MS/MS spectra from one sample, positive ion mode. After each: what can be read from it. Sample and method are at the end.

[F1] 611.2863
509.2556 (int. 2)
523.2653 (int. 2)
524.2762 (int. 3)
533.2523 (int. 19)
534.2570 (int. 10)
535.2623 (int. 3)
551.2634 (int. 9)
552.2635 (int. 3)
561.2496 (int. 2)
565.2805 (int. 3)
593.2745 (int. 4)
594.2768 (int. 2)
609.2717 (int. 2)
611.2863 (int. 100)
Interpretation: Ion formula probably C32H44NaO10+. A better scan would help confirm this. Observed at 5.7 min.
Peak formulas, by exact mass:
m/z 611.2863 C32H44NaO10+ precursor
m/z 593.2745 C32H42NaO9+ loss of H2O
m/z 565.2805 C31H42NaO8+ loss of CH2O2
m/z 509.2556 C30H37O7+

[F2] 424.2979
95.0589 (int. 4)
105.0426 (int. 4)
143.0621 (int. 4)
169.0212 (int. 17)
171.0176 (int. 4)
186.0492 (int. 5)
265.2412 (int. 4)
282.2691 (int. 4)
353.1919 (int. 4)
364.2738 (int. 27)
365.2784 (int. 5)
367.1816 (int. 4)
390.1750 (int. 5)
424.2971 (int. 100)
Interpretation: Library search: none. No formula scored well. Neutral losses: C2H4O2 to 364.2738. Observed at 5.8 min.

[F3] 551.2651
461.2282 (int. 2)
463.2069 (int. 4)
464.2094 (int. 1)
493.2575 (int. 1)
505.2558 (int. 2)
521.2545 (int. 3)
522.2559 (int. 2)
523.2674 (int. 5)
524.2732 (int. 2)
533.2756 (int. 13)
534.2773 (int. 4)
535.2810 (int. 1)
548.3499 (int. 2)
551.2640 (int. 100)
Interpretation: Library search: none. No formula scored well. Neutral losses: CO to 523.2674, CH2O2 to 505.2558. Observed at 6.2 min.

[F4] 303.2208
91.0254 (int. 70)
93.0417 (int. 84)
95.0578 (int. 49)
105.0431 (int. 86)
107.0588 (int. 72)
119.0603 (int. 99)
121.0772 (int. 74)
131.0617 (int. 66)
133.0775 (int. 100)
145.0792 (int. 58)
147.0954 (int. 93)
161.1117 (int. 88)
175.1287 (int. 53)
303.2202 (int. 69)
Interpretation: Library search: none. No formula scored well. Observed at 6.3 min.

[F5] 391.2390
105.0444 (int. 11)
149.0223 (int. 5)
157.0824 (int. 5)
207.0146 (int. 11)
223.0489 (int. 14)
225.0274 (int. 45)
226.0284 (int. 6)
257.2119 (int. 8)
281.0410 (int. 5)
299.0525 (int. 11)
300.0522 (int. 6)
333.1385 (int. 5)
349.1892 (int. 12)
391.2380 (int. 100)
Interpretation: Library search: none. No formula scored well. Neutral losses: C3H6 to 349.1892. Observed at 6.3 min.

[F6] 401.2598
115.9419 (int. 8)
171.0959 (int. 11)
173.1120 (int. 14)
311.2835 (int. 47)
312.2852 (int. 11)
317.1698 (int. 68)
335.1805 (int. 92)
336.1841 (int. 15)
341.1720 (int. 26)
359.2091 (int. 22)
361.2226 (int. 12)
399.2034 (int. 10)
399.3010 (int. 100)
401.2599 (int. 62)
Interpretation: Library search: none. No formula scored well. Neutral losses: C3H6 to 359.2091. Observed at 6.4 min.

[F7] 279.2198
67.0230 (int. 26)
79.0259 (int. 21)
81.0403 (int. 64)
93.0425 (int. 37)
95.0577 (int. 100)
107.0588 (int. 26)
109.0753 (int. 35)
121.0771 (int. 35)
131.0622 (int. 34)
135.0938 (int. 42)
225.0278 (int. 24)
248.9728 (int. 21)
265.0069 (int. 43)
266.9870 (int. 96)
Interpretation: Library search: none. No formula scored well. Observed at 6.4 min.

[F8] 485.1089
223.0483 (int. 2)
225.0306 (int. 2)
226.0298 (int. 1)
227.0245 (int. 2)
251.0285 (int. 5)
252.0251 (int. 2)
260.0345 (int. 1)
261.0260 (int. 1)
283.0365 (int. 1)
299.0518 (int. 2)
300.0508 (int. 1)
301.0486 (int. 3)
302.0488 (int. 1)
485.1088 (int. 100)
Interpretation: Ion formula probably C22H22NaO11+. A better scan would help confirm this. Observed at 6.4 min.
Peak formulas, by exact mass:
m/z 485.1088 C22H22NaO11+ precursor
m/z 299.0518 C14H12NaO6+
m/z 261.0260 C9H9O9+

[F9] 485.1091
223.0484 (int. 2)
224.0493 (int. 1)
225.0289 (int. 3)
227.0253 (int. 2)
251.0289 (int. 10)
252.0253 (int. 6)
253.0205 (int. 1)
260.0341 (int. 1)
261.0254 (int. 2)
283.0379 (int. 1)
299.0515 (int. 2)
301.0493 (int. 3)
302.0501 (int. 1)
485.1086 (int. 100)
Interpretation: Ion formula probably C22H22NaO11+. A better scan would help confirm this. Observed at 6.4 min.

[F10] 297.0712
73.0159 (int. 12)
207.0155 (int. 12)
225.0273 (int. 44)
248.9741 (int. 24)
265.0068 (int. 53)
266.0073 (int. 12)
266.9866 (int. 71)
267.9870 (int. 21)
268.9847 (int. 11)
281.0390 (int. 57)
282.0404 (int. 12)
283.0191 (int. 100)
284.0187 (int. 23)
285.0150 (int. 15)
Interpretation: Reads as metal adduct ion. Observed at 6.4 min.

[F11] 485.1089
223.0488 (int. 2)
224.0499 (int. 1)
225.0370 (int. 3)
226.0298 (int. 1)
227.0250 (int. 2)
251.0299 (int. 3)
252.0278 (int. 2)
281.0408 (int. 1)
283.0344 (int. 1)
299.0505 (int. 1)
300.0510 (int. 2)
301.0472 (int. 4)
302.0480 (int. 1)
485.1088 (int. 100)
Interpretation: Ion formula probably C22H22NaO11+. A better scan would help confirm this. Observed at 6.4 min.
Peak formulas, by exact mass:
m/z 485.1088 C22H22NaO11+ precursor
m/z 299.0505 C14H12NaO6+
m/z 281.0408 C14H10NaO5+
m/z 251.0299 C13H8NaO4+
m/z 225.0370 C8H10NaO6+

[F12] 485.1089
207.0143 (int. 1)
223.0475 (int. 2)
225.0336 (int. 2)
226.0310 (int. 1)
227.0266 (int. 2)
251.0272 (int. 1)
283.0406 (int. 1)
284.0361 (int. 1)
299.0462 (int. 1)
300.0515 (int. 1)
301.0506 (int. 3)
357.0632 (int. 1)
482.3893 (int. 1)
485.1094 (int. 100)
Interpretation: Ion formula probably C22H22NaO11+. A better scan would help confirm this. Observed at 6.5 min.
Peak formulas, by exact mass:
m/z 485.1094 C22H22NaO11+ precursor
m/z 207.0143 C6H7O8+

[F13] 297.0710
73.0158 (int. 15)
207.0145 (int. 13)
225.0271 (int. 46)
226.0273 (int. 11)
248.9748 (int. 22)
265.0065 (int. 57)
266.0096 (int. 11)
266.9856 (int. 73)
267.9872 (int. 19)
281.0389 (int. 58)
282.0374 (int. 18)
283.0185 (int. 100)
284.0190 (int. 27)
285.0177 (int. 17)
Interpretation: Reads as metal adduct ion. Observed at 6.5 min.

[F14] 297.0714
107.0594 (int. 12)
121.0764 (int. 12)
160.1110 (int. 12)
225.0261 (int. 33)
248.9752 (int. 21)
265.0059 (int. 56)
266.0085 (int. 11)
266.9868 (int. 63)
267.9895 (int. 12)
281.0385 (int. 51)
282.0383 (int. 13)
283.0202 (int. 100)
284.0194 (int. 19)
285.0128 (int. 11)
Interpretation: Reads as metal adduct ion. Observed at 6.5 min.

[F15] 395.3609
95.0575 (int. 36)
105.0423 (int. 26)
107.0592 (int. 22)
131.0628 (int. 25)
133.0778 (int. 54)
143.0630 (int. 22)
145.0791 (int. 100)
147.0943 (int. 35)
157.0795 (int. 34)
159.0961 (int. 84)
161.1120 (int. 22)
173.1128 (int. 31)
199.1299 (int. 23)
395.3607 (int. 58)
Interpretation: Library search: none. No formula scored well. Observed at 6.6 min.

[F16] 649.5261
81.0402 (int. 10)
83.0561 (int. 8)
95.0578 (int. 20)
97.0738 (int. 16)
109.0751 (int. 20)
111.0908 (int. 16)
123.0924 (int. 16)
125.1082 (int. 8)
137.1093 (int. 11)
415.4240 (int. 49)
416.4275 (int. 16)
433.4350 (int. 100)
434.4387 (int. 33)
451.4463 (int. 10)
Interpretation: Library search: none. No formula scored well. By mass alone: 125.1082 C7H13N2+, 123.0924 C7H11N2+. Observed at 6.6 min.

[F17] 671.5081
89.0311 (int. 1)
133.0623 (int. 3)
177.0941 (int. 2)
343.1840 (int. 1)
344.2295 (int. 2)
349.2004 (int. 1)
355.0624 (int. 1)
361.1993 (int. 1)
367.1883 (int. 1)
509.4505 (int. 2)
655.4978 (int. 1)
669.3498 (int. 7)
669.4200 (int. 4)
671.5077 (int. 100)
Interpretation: Ion formula probably C36H72NaO9+. Another ion of the same compound would help confirm this. Observed at 6.7 min.

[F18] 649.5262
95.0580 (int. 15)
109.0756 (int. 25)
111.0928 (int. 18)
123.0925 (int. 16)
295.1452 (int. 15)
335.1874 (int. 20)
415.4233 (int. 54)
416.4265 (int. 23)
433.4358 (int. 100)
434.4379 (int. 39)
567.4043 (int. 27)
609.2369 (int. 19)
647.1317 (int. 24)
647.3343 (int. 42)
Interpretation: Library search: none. No formula scored well. By mass alone: 123.0925 C7H11N2+, 111.0928 C6H11N2+, 109.0756 C6H9N2+. Observed at 6.9 min.

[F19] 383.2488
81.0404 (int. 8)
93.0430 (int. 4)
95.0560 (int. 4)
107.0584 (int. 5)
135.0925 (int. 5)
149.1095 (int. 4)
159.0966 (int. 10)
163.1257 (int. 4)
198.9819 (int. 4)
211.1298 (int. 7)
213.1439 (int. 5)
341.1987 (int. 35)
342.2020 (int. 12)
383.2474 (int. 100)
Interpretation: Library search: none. No formula scored well. Neutral losses: C3H6 to 341.1987. Observed at 6.9 min.

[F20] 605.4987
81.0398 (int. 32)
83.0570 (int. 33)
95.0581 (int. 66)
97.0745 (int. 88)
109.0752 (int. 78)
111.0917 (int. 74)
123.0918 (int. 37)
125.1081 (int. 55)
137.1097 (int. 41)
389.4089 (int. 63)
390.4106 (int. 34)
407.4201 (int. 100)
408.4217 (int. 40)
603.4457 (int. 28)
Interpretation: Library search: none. No formula scored well. By mass alone: 125.1081 C7H13N2+, 123.0918 C7H11N2+, 111.0917 C6H11N2+. Observed at 6.9 min.

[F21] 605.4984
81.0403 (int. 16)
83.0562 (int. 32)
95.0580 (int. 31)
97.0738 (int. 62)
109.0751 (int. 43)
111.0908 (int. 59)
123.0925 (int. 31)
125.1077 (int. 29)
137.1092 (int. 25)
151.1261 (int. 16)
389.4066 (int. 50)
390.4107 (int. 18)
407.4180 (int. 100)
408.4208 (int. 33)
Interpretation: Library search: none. No formula scored well. By mass alone: 125.1077 C7H13N2+, 123.0925 C7H11N2+. Observed at 6.9 min.

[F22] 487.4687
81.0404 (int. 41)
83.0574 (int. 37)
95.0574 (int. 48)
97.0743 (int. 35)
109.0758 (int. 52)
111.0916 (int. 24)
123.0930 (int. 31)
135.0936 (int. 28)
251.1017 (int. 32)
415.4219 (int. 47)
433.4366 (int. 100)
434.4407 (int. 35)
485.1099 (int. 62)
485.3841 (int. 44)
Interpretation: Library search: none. No formula scored well. By mass alone: 111.0916 C6H11N2+, 109.0758 C6H9N2+. Observed at 7.0 min.

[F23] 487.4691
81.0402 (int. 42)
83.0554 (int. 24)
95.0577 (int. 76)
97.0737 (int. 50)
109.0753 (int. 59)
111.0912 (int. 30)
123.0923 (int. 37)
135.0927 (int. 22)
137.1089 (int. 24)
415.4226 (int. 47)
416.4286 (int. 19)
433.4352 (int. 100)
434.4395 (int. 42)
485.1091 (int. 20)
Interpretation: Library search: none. No formula scored well. Neutral losses: 3 H2O to 433.4352. By mass alone: 123.0923 C7H11N2+, 111.0912 C6H11N2+. Observed at 7.1 min.

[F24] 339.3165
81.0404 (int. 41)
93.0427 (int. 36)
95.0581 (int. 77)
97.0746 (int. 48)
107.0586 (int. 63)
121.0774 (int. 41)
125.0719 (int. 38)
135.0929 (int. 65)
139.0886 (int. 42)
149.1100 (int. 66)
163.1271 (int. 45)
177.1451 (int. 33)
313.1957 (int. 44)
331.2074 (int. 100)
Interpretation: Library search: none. No formula scored well. By mass alone: 125.0719 C6H9N2O+. Observed at 7.1 min.

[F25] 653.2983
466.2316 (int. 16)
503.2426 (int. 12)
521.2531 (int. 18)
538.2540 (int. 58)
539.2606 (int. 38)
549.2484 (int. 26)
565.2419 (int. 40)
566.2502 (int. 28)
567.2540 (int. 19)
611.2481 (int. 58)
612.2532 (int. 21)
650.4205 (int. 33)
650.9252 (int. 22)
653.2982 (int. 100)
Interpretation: C37H41N4O7+; most likely C37H40N4O7 as [M+H]+. No structure assigned. Observed at 7.1 min.
Peak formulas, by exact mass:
m/z 653.2982 C37H41N4O7+ precursor
m/z 611.2481 C34H35N4O7+ loss of C3H6
m/z 566.2502 C35H36NO6+ loss of C2H5N3O
m/z 565.2419 C33H33N4O5+ loss of C4H8O2
m/z 549.2484 C33H33N4O4+
m/z 466.2316 C26H32N3O5+

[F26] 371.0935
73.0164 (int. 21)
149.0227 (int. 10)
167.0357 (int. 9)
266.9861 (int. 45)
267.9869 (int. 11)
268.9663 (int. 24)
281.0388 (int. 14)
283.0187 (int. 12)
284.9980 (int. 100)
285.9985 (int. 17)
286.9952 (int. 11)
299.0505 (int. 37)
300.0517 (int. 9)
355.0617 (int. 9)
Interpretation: Probably not a sample metabolite as such: iron adduct ion, FeC14H23N2O6+. A better scan would help confirm this. Observed at 7.2 min.

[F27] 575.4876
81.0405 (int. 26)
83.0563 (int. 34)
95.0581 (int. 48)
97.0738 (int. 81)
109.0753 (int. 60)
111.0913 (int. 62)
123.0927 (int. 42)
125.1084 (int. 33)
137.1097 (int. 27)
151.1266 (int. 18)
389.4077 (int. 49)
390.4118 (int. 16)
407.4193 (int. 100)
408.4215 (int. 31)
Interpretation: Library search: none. No formula scored well. By mass alone: 125.1084 C7H13N2+, 123.0927 C7H11N2+, 111.0913 C6H11N2+. Observed at 7.4 min.

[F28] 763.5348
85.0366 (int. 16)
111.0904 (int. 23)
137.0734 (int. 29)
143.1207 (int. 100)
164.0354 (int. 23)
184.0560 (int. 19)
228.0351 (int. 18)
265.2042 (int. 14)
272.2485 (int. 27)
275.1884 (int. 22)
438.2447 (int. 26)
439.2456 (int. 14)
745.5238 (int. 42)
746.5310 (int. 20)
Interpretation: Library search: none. No formula scored well. Observed at 7.6 min.

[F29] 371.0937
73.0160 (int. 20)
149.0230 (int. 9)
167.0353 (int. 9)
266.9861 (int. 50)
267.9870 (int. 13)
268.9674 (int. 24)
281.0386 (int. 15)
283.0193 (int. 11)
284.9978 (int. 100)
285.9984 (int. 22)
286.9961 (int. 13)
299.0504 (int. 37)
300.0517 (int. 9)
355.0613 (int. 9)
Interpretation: Probably not a sample metabolite as such: iron adduct ion, FeC14H23N2O6+. A better scan would help confirm this. Observed at 7.8 min.

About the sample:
Organism or sample type: Rivulariaceae (cyanobacteria)
Mass spectrometer: maXis
Run details: extract: crude extract; method: C18 reversed phase LC-MS/MS, maXis Q-TOF, ESI
Data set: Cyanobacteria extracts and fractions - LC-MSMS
Keywords: Rivulariaceae, Cyanobacteria
